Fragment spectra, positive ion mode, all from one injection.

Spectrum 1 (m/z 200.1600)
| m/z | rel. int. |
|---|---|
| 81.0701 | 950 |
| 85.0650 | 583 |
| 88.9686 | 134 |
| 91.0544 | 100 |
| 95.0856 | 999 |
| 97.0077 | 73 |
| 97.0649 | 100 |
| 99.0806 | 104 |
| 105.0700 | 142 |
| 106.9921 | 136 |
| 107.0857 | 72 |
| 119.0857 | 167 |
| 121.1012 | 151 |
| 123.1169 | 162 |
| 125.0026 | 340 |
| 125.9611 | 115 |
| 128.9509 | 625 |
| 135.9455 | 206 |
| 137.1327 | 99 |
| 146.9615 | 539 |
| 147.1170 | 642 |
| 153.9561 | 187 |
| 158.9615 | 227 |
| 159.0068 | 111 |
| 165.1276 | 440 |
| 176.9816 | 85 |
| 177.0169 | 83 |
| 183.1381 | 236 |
No confident formula. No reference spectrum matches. RT = 7.7 min

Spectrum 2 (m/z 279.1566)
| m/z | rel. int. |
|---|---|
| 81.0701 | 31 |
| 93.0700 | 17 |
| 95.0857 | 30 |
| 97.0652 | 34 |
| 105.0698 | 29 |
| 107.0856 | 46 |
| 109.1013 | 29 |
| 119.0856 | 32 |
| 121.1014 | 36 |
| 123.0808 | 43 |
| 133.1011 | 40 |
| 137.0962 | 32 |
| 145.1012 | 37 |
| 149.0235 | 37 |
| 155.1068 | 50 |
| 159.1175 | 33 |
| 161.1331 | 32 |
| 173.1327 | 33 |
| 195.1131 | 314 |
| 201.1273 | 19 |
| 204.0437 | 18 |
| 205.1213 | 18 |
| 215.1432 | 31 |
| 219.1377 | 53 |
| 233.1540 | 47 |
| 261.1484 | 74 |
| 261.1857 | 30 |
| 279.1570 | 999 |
Fragments with one fitting formula: 155.1068 C9H15O2+, 137.0962 C9H13O+, 123.0808 C8H11O+, 121.1014 C9H13+, 109.1013 C8H13+, 107.0856 C8H11+, 97.0652 C6H9O+, 95.0857 C7H11+, 93.0700 C7H9+, 81.0701 C6H9+. No confident formula. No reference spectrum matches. RT = 7.9 min

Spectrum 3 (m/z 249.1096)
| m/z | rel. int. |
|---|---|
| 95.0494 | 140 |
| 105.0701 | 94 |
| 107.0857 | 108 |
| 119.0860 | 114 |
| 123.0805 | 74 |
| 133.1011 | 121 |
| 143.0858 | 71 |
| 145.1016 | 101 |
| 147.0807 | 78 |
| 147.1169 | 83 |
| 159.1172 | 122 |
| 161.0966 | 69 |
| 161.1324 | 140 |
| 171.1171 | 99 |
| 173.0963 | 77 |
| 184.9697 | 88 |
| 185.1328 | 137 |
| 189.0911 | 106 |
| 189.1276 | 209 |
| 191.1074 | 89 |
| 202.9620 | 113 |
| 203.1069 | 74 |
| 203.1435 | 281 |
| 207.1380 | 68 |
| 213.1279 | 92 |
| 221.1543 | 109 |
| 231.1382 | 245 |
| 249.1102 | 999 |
C12H18NaO4+; most likely C12H18O4 as [M+Na]+. No structure assigned. This scan alone may not settle the call. (p = 0.85). RT = 7.9 min.
Peaks: 249.1102 precursor | 191.1074 C12H15O2+ | 189.0911 C12H13O2+ | 173.0963 C12H13O+ | 161.0966 C11H13O+ | 147.1169 C11H15+ | 147.0807 C10H11O+ | 145.1016 C11H13+ | 143.0858 C11H11+ | 133.1011 C10H13+ | 123.0805 C8H11O+ | 119.0860 C9H11+ | 107.0857 C8H11+ | 105.0701 C8H9+ | 95.0494 C6H7O+

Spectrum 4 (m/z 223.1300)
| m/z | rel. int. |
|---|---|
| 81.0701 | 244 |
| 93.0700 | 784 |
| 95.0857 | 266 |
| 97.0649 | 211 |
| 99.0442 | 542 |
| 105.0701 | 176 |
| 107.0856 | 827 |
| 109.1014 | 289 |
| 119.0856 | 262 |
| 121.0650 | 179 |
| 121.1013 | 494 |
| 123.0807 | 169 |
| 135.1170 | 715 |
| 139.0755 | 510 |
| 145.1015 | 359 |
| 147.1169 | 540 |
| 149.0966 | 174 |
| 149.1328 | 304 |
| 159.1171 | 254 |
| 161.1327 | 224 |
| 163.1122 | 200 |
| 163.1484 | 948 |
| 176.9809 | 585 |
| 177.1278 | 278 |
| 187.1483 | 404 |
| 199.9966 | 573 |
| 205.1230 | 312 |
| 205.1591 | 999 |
Ion formula probably C11H20NaO3+. (p = 0.79). RT = 7.9 min.
Peaks: 163.1122 C11H15O+ | 149.1328 C11H17+ | 149.0966 C10H13O+ | 147.1169 C11H15+ | 145.1015 C11H13+ | 139.0755 C8H11O2+ | 135.1170 C10H15+ | 123.0807 C8H11O+ | 121.1013 C9H13+ | 121.0650 C8H9O+ | 119.0856 C9H11+ | 109.1014 C8H13+ | 107.0856 C8H11+ | 105.0701 C8H9+ | 99.0442 C5H7O2+ | 97.0649 C6H9O+ | 95.0857 C7H11+ | 93.0700 C7H9+ | 81.0701 C6H9+

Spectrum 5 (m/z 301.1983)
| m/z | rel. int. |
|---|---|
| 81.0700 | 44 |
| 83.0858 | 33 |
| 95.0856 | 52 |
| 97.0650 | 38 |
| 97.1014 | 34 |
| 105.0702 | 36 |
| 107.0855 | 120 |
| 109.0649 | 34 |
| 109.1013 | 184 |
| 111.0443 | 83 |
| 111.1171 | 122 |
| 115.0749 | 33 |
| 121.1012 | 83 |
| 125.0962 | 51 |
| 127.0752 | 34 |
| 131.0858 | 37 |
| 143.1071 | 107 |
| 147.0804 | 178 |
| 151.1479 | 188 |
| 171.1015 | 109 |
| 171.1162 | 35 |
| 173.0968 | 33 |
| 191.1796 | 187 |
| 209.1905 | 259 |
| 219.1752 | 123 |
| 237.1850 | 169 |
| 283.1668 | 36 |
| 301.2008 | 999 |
Fragments with one fitting formula: 151.1479 C11H19+, 131.0858 C10H11+, 121.1012 C9H13+, 111.1171 C8H15+, 109.1013 C8H13+, 107.0855 C8H11+, 105.0702 C8H9+, 97.1014 C7H13+, 97.0650 C6H9O+, 95.0856 C7H11+, 83.0858 C6H11+, 81.0700 C6H9+. No confident formula. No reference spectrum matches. RT = 8.1 min

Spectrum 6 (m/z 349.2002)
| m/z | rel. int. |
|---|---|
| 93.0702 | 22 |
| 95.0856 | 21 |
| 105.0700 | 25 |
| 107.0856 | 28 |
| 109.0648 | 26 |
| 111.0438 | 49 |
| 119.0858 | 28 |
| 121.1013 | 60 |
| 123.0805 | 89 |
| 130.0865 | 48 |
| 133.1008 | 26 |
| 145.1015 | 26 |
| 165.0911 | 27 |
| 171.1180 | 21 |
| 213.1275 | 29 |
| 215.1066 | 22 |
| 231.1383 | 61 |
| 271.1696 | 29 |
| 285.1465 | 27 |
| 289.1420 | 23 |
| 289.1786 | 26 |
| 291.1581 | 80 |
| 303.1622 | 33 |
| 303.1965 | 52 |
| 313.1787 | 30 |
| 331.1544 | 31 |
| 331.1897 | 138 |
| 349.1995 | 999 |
Ion formula probably C20H29O5+. (p = 0.63). RT = 7.7 min.
Peaks: 349.1995 precursor | 303.1965 C19H27O3+ | 271.1696 C18H23O2+ | 231.1383 C15H19O2+ | 215.1066 C14H15O2+ | 213.1275 C15H17O+ | 171.1180 C13H15+ | 165.0911 C10H13O2+ | 145.1015 C11H13+ | 133.1008 C10H13+ | 123.0805 C8H11O+ | 121.1013 C9H13+ | 119.0858 C9H11+ | 111.0438 C6H7O2+ | 109.0648 C7H9O+ | 107.0856 C8H11+ | 105.0700 C8H9+ | 95.0856 C7H11+ | 93.0702 C7H9+

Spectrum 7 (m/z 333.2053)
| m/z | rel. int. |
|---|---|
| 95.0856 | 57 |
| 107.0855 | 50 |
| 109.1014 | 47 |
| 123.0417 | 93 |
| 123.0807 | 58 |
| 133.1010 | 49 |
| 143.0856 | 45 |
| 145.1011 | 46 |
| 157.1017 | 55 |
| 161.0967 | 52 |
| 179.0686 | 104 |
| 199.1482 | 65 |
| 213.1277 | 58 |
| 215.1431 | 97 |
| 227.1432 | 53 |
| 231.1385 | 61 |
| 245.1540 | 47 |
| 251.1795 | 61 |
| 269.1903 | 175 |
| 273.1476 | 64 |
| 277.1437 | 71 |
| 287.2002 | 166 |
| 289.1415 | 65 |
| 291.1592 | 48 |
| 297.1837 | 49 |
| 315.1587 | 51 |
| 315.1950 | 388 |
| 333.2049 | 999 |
Ion formula probably C20H29O4+. (p = 0.85). RT = 8.0 min.
Peaks: 333.2049 precursor | 315.1950 C20H27O3+ | 291.1592 C17H23O4+ | 287.2002 C19H27O2+ | 277.1437 C16H21O4+ | 269.1903 C19H25O+ | 251.1795 C19H23+ | 245.1540 C16H21O2+ | 231.1385 C15H19O2+ | 227.1432 C16H19O+ | 215.1431 C15H19O+ | 213.1277 C15H17O+ | 199.1482 C15H19+ | 161.0967 C11H13O+ | 157.1017 C12H13+ | 145.1011 C11H13+ | 143.0856 C11H11+ | 133.1010 C10H13+ | 123.0807 C8H11O+ | 109.1014 C8H13+ | 107.0855 C8H11+ | 95.0856 C7H11+

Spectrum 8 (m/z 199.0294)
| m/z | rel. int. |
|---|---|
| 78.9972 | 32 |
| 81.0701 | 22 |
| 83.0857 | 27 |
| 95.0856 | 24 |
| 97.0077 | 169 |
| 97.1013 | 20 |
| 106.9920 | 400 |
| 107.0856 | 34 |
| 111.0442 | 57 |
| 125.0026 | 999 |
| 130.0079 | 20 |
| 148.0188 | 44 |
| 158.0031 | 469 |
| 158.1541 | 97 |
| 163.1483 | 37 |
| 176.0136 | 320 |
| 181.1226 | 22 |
No confident formula. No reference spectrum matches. RT = 8.1 min

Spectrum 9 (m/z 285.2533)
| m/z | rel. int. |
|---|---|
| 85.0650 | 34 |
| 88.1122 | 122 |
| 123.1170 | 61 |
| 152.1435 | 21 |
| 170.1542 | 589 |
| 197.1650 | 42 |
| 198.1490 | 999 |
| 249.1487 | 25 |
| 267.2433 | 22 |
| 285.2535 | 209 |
Tentatively N,N'-dipentylhexanediamide, CCCCCNC(=O)CCCCC(=O)NCCCCC (C16H32N2O2, [M+H]+). (p = 0.59). RT = 8.1 min.
Structure candidates for C16H32N2O2 [M+H]+, most likely first: 0.59 N,N'-dipentylhexanediamide, CCCCCNC(=O)CCCCC(=O)NCCCCC | 0.06 N,N'-bis(3-methylbutyl)hexanediamide, CC(C)CCNC(=O)CCCCC(=O)NCCC(C)C | 0.35 something else
Peaks: 285.2535 precursor | 198.1490 C11H20NO2+ | 197.1650 C11H21N2O+ | 170.1542 C10H20NO+ | 123.1170 C9H15+ | 88.1122 C5H14N+

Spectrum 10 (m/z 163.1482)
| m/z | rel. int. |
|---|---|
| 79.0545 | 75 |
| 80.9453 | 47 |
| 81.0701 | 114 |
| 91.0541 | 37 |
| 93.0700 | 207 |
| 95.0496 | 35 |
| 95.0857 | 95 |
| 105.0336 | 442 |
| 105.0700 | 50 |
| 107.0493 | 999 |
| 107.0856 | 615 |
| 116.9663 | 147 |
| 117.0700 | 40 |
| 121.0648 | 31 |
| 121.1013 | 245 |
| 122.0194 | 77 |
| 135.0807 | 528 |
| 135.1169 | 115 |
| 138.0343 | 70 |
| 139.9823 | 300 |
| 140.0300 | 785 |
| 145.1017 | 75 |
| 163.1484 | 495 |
The ion is C12H19+. This scan alone may not settle the call. Much of the strong signal is not assigned to this ion. RT = 7.7 min

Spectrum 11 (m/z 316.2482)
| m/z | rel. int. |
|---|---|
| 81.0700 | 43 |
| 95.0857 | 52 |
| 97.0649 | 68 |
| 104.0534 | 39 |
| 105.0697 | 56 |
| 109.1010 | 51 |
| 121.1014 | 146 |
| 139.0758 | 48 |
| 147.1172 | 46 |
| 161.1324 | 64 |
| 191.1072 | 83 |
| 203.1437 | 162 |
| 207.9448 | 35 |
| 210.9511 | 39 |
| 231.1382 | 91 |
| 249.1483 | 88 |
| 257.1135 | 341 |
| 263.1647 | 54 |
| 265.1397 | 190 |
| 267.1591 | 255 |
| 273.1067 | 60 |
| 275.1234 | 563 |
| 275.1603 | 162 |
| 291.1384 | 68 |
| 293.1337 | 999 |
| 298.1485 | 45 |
Fragments with one fitting formula: 109.1010 C8H13+, 105.0697 C8H9+, 97.0649 C6H9O+, 95.0857 C7H11+. No confident formula. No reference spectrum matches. RT = 7.8 min

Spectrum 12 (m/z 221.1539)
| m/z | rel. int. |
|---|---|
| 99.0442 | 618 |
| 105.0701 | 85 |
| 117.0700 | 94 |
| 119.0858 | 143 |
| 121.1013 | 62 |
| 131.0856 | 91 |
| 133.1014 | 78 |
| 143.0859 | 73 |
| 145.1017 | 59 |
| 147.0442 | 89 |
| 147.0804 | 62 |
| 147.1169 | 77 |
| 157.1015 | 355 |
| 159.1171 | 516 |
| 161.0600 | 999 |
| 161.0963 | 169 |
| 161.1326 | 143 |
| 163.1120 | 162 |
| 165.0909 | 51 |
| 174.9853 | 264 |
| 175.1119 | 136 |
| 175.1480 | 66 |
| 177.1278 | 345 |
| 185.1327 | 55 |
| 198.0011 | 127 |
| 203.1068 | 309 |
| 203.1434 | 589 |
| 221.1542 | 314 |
The ion is C14H21O2+. (p = 1.00). RT = 8.0 min.
Peaks: 221.1542 precursor | 203.1434 C14H19O+ | 185.1327 C14H17+ | 177.1278 C12H17O+ | 175.1480 C13H19+ | 175.1119 C12H15O+ | 165.0909 C10H13O2+ | 163.1120 C11H15O+ | 161.1326 C12H17+ | 161.0963 C11H13O+ | 159.1171 C12H15+ | 157.1015 C12H13+ | 147.1169 C11H15+ | 147.0804 C10H11O+ | 145.1017 C11H13+ | 143.0859 C11H11+ | 133.1014 C10H13+ | 131.0856 C10H11+ | 121.1013 C9H13+ | 119.0858 C9H11+ | 117.0700 C9H9+ | 105.0701 C8H9+ | 99.0442 C5H7O2+

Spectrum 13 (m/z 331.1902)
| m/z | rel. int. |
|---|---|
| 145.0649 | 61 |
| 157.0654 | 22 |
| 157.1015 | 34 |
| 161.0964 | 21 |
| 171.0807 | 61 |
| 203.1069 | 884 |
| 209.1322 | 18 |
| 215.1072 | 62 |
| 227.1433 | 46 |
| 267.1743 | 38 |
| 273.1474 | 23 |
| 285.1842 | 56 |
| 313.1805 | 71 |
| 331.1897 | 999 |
[M+H]+ of C20H26O4; a weak lead is 15-Hydroxy-7-oxodehydroabietic acid, CC(C)(O)c1ccc2c(c1)C(=O)CC1C(C)(C(=O)O)CCCC21C or something close to it. (p = 0.57). RT = 8.1 min.
Structure candidates for C20H26O4 [M+H]+, most likely first: 0.24 15-Hydroxy-7-oxodehydroabietic acid, CC(C)(O)c1ccc2c(c1)C(=O)CC1C(C)(C(=O)O)CCCC21C | 0.76 something else
Peaks: 331.1897 precursor | 313.1805 C20H25O3+ | 267.1743 C19H23O+ | 227.1433 C16H19O+ | 215.1072 C14H15O2+ | 203.1069 C13H15O2+ | 171.0807 C12H11O+ | 145.0649 C10H9O+

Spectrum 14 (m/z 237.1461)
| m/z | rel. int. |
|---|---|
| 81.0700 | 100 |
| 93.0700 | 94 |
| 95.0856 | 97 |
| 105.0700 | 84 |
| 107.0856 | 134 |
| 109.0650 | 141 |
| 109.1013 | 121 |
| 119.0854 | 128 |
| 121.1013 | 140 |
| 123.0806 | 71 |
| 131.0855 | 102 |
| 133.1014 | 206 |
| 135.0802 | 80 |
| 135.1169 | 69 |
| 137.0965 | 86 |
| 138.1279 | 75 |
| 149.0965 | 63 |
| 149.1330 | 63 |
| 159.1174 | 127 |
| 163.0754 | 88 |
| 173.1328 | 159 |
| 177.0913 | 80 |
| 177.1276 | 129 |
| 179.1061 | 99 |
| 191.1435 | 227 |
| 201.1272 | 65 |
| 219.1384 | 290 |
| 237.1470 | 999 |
C12H22NaO3+; most likely C12H22O3 as [M+Na]+. No structure assigned. This ion alone may not settle the call. (p = 0.90). RT = 7.9 min.
Peaks: 237.1470 precursor | 177.1276 C12H17O+ | 159.1174 C12H15+ | 149.1330 C11H17+ | 149.0965 C10H13O+ | 137.0965 C9H13O+ | 135.1169 C10H15+ | 135.0802 C9H11O+ | 133.1014 C10H13+ | 131.0855 C10H11+ | 123.0806 C8H11O+ | 121.1013 C9H13+ | 119.0854 C9H11+ | 109.1013 C8H13+ | 109.0650 C7H9O+ | 107.0856 C8H11+ | 105.0700 C8H9+ | 95.0856 C7H11+ | 93.0700 C7H9+ | 81.0700 C6H9+

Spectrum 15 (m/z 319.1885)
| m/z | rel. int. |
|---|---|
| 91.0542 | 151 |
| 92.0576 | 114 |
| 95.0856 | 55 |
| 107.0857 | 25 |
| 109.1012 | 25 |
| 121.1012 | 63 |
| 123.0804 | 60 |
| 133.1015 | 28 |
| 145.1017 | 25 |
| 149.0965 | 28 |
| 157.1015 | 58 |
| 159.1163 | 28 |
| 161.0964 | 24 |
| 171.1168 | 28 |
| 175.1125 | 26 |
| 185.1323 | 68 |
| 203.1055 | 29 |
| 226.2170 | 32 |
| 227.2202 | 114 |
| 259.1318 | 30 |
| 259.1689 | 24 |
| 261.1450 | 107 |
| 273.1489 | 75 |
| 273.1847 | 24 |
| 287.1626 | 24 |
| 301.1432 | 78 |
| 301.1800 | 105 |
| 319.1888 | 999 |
Neutral losses: CH4O to 287.1626. Fragments with one fitting formula: 171.1168 C13H15+, 149.0965 C10H13O+, 133.1015 C10H13+, 123.0804 C8H11O+, 121.1012 C9H13+, 109.1012 C8H13+, 107.0857 C8H11+, 95.0856 C7H11+, 91.0542 C7H7+. Possible markers: 91.0542 (benzyl or tropylium). No confident formula. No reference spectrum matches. RT = 7.9 min

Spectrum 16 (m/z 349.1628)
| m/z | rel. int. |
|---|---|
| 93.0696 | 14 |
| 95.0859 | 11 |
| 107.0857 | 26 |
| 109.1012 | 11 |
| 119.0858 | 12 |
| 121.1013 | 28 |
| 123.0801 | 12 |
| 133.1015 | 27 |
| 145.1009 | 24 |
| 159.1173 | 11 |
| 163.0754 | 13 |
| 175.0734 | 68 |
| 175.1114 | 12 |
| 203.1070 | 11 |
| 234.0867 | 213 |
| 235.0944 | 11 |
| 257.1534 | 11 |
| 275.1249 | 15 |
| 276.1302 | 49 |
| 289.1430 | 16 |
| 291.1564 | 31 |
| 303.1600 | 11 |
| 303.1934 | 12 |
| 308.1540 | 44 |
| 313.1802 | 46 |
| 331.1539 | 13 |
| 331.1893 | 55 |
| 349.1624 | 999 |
Ion formula probably C17H26NaO6+. This scan alone may not settle the call. (p = 0.80). RT = 7.8 min.
Peaks: 349.1624 precursor | 291.1564 C15H24NaO4+ | 289.1430 C17H21O4+ | 275.1249 C14H20NaO4+ | 257.1534 C17H21O2+ | 235.0944 C11H16NaO4+ | 234.0867 C11H15NaO4+• | 203.1070 C13H15O2+ | 175.1114 C12H15O+ | 175.0734 C9H12NaO2+ | 163.0754 C10H11O2+ | 159.1173 C12H15+ | 145.1009 C11H13+ | 133.1015 C10H13+ | 123.0801 C8H11O+ | 121.1013 C9H13+ | 119.0858 C9H11+ | 109.1012 C8H13+ | 107.0857 C8H11+ | 95.0859 C7H11+ | 93.0696 C7H9+

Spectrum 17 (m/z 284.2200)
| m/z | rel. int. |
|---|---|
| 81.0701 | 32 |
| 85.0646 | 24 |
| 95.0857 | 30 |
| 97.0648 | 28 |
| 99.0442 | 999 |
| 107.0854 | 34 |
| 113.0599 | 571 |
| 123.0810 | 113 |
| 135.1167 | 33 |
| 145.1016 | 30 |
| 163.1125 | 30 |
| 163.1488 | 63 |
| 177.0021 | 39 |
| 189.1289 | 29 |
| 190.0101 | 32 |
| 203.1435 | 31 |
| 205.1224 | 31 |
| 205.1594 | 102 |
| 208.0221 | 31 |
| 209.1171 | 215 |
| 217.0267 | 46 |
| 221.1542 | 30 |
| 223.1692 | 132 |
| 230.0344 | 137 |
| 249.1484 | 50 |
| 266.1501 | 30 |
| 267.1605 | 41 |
No confident formula. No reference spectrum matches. RT = 7.7 min

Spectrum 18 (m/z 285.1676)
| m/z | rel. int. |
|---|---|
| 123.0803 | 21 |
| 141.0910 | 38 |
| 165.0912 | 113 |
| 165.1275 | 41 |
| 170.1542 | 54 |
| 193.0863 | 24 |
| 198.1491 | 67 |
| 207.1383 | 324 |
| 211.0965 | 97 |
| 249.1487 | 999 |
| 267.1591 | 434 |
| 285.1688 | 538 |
The ion is C13H26NaO5+. This ion alone may not settle the call. RT = 8.1 min

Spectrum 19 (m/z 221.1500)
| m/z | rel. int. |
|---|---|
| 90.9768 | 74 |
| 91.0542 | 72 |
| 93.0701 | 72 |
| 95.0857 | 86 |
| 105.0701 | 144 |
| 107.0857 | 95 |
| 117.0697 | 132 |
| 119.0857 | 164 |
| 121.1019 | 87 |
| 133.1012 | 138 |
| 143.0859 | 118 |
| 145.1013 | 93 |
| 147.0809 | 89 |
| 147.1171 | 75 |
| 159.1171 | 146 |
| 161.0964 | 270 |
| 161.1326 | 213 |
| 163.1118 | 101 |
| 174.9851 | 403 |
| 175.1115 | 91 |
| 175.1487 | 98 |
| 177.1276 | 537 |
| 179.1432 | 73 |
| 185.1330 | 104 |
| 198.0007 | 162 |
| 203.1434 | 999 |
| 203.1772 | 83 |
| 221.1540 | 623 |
Fragments with one fitting formula: 95.0857 C7H11+. No confident formula. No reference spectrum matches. RT = 7.9 min

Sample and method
Acquired on: Q-Exactive
Run type: medium control
Extract: filtered (DOM)
Material: culture dissolved organic matter
Study: Pseudonitzschia Metabolomes
Tags: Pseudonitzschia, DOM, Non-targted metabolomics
